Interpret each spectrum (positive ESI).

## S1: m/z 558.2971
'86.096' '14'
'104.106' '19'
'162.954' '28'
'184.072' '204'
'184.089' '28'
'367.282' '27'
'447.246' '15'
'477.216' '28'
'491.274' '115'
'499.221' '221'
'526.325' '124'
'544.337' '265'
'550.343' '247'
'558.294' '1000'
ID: Best ion formula, uncertain: C26H50KNO7P+. Retention 1.2 min.

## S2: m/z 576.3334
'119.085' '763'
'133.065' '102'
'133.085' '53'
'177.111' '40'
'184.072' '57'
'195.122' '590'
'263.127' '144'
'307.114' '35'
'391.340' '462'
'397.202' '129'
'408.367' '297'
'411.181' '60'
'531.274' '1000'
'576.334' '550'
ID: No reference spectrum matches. Tentative formulas, best first: C32H50NO6S+ 0.11. Mass differences fit C2H7N to 531.274. Fragments with one fitting formula: 119.085 C9H11+. Retention 2.6 min.

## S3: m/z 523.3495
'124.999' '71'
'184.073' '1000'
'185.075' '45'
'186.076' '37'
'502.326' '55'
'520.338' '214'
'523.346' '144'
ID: A weak lead: LPC 17:2, C25H48NO7P, [M+NH4]+. Retention 1.2 min.
Peak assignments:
- 184.073: C5H15NO4P+
- 523.346: C25H52N2O7P+ precursor

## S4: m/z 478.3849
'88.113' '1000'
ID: Best ion formula, uncertain: C29H52NO4+. A better scan would help confirm this. Retention 7.9 min.
Peak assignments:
- 88.113: C5H14N+

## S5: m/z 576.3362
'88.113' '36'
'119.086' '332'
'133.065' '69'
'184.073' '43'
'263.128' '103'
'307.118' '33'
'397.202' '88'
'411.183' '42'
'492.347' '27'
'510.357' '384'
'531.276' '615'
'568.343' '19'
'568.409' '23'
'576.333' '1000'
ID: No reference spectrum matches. Tentative formulas, best first: C32H50NO6S+ 0.23. Mass differences fit C2H7N to 531.276. Fragments with one fitting formula: 119.086 C9H11+, 88.113 C5H14N+. Retention 2.1 min.

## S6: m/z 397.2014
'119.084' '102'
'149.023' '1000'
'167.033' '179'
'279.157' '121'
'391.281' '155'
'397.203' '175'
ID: Best ion formula, uncertain: C24H29O5+. Retention 3.0 min.
Peak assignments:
- 119.084: C9H11+
- 149.023: C8H5O3+
- 167.033: C8H7O4+
- 397.203: C24H29O5+ precursor

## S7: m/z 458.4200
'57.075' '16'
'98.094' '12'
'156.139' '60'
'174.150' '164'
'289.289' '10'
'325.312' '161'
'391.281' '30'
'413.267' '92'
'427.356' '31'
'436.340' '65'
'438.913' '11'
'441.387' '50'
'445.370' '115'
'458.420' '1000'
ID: Best ion formula, uncertain: C27H56NO4+. A better scan would help confirm this. Retention 5.2 min.
Peak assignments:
- 156.139: C9H18NO+
- 174.150: C9H20NO2+
- 325.312: C21H41O2+
- 458.420: C27H56NO4+ precursor

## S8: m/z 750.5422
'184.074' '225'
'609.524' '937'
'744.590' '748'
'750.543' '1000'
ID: Best ion formula, uncertain: C43H77NO7P+. Likely class: Glycerophospholipids. Retention 6.7 min.
Peak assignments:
- 184.074: C5H15NO4P+
- 609.524: C41H69O3+
- 750.543: C43H77NO7P+ precursor

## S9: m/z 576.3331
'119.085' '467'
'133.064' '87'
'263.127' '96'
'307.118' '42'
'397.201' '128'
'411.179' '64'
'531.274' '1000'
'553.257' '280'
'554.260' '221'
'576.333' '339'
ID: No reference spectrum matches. Tentative formulas, best first: C35H46NO6+ 0.16. Mass differences fit C2H7N to 531.274. Fragments with one fitting formula: 119.085 C9H11+. Retention 3.1 min.

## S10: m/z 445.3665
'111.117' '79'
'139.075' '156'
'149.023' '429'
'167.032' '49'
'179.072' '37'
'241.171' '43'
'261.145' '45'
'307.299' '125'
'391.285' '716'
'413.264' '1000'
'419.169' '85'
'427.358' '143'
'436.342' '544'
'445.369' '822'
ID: Composition C29H49O3+; not identified further. A better scan would help confirm this. Much of the strong signal is not assigned to this ion. Retention 5.2 min.

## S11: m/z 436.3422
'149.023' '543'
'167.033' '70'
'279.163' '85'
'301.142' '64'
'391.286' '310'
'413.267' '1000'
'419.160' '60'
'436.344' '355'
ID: Composition C26H46NO4+; not identified further. A better scan would help confirm this. Retention 5.1 min.

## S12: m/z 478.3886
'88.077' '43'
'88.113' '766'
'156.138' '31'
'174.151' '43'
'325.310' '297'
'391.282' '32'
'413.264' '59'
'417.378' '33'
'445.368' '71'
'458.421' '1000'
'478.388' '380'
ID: Composition C29H52NO4+; not identified further. A better scan would help confirm this. Retention 5.0 min.
Peak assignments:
- 88.077: C4H10NO+
- 88.113: C5H14N+
- 325.310: C21H41O2+
- 478.388: C29H52NO4+ precursor

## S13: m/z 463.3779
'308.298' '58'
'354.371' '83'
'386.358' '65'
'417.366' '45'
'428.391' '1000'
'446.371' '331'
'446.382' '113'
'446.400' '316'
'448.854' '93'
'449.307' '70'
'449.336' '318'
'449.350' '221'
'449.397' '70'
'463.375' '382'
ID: Composition C29H51O4+; not identified further. A better scan would help confirm this. Much of the strong signal is not assigned to this ion. Retention 5.1 min.

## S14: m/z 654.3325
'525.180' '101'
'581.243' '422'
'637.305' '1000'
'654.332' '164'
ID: Best ion formula, uncertain: C33H54NO8P2+. Retention 2.8 min.
Chance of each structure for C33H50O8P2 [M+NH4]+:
- CC(C)(C)c1ccc(OP2(=O)OCC3(CO2)COP(=O)(Oc2ccc(C(C)(C)C)cc2C(C)(C)C)OC3)c(C(C)(C)C)c1 (38%)
- none of these (62%)
Peak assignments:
- 525.180: C25H35O8P2+
- 581.243: C29H43O8P2+ loss of C4H11N
- 637.305: C33H51O8P2+ loss of NH3
- 654.332: C33H54NO8P2+ precursor

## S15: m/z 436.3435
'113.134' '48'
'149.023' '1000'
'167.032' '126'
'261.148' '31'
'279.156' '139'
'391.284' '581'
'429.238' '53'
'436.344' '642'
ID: Ion C26H46NO4+, likely [M+NH4]+ of C26H42O4; structure open. Likely class: Benzene and substituted derivatives. A better scan would help confirm this. Retention 3.6 min.
Peak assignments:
- 149.023: C8H5O3+
- 391.284: C24H39O4+ loss of C2H7N
- 436.344: C26H46NO4+ precursor

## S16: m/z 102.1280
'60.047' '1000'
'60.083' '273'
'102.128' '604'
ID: Best ion formula, uncertain: C6H16N+. Retention 3.2 min.

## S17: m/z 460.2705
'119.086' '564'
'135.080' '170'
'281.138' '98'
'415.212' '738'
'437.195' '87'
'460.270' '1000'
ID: Best ion formula, uncertain: C26H38NO6+. Retention 0.7 min.
Peak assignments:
- 119.086: C9H11+
- 135.080: C9H11O+
- 281.138: C15H21O5+
- 415.212: C24H31O6+ loss of C2H7N
- 460.270: C26H38NO6+ precursor

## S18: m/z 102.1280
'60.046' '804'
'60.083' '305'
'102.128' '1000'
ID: Best ion formula, uncertain: C6H16N+. Retention 5.2 min.

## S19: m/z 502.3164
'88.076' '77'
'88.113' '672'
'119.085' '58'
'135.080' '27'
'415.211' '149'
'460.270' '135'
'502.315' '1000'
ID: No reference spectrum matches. Tentative formulas, best first: C29H44NO6+ 0.57. Under C29H44NO6+: fragment formulas: 460.270 C26H38NO6+, 415.211 C24H31O6+, 135.080 C9H11O+, 119.085 C9H11+, 88.113 C5H14N+, 88.076 C4H10NO+. Mass differences fit C3H6 to 460.270. Retention 0.7 min.

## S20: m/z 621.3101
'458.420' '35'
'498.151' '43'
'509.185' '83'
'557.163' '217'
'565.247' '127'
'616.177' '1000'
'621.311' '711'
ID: Best ion formula, uncertain: C33H51O7P2+. A better scan would help confirm this. Much of the strong signal is not assigned to this ion. Retention 5.0 min.

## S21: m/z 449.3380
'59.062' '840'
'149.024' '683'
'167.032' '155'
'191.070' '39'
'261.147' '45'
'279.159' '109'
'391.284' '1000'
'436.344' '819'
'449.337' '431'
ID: Composition C26H45N2O4+; not identified further. This ion alone may not settle the call. Retention 3.4 min.

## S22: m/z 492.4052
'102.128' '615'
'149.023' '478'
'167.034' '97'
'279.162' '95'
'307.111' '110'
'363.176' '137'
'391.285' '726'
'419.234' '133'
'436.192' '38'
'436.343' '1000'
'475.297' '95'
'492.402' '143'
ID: Best ion formula, uncertain: C30H54NO4+. Retention 3.9 min.
Peak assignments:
- 102.128: C6H16N+
- 149.023: C8H5O3+
- 167.034: C8H7O4+
- 391.285: C24H39O4+
- 436.343: C26H46NO4+ loss of C4H8
- 492.402: C30H54NO4+ precursor

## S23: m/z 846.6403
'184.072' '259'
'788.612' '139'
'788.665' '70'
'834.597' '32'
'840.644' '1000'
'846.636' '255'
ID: Best ion formula, uncertain: C48H90NNaO7P+. A better scan would help confirm this. Much of the strong signal is not assigned to this ion. Retention 7.8 min.

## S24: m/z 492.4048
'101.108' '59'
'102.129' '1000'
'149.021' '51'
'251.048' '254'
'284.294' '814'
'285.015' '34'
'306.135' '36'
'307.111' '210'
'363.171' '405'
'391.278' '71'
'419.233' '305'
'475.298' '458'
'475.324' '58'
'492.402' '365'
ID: Best ion formula, uncertain: C30H54NO4+. A better scan would help confirm this. Retention 3.5 min.
Peak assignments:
- 102.129: C6H16N+
- 284.294: C18H38NO+
- 492.402: C30H54NO4+ precursor

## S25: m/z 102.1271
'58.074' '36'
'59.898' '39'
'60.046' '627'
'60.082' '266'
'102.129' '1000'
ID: Ion C6H16N+, likely [M+H]+ of C6H15N; structure open. Retention 7.8 min.

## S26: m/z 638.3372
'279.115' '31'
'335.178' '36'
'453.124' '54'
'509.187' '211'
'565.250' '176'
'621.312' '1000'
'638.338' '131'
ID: Best ion formula, uncertain: C33H54NO7P2+. Retention 4.9 min.
Chance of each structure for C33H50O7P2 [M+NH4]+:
- CC(C)(C)c1ccc(OP2OCC3(CO2)COP(=O)(Oc2ccc(C(C)(C)C)cc2C(C)(C)C)OC3)c(C(C)(C)C)c1 (39%)
- none of these (61%)
Peak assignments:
- 453.124: C21H27O7P2+
- 509.187: C25H35O7P2+
- 565.250: C29H43O7P2+ loss of C4H11N
- 621.312: C33H51O7P2+ loss of NH3
- 638.338: C33H54NO7P2+ precursor

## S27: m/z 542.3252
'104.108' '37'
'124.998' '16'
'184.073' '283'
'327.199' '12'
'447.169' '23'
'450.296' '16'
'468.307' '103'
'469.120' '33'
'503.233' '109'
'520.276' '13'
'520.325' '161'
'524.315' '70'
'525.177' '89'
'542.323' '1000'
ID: Composition C26H50NNaO7P+; not identified further. Likely class: Glycerophospholipids. A better scan would help confirm this. Retention 1.1 min.
Peak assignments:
- 104.108: C5H14NO+
- 468.307: C22H47NO7P+ loss of C4H3Na
- 524.315: C26H48NNaO6P+ loss of H2O
- 542.323: C26H50NNaO7P+ precursor

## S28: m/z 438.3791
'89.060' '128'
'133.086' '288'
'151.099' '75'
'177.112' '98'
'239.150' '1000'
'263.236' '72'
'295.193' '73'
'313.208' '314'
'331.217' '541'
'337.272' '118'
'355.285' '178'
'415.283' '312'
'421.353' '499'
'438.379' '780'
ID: Best ion formula, uncertain: C23H52NO6+. Retention 2.2 min.
Chance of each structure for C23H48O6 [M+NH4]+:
- 2-[2-[2-[2-(2-tridecoxyethoxy)ethoxy]ethoxy]ethoxy]ethanol, CCCCCCCCCCCCCOCCOCCOCCOCCOCCO (10%)
- none of these (90%)
Peak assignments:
- 239.150: C10H23O6+
- 421.353: C23H49O6+ loss of NH3
- 438.379: C23H52NO6+ precursor

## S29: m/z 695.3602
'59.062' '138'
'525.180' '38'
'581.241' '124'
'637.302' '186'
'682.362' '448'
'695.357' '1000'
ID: Best ion formula, uncertain: C35H57N2O8P2+. This ion alone may not settle the call. Retention 2.6 min.

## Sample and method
Sample origin: Mus musculus
Preparation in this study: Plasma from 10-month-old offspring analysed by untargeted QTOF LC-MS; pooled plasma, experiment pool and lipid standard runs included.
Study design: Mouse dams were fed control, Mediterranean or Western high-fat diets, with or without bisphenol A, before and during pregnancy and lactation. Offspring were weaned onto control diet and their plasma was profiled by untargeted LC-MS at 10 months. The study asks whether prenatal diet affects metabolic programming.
Material: plasma
Time: 10 months
Treatment: maternal control diet, no BPA
Title: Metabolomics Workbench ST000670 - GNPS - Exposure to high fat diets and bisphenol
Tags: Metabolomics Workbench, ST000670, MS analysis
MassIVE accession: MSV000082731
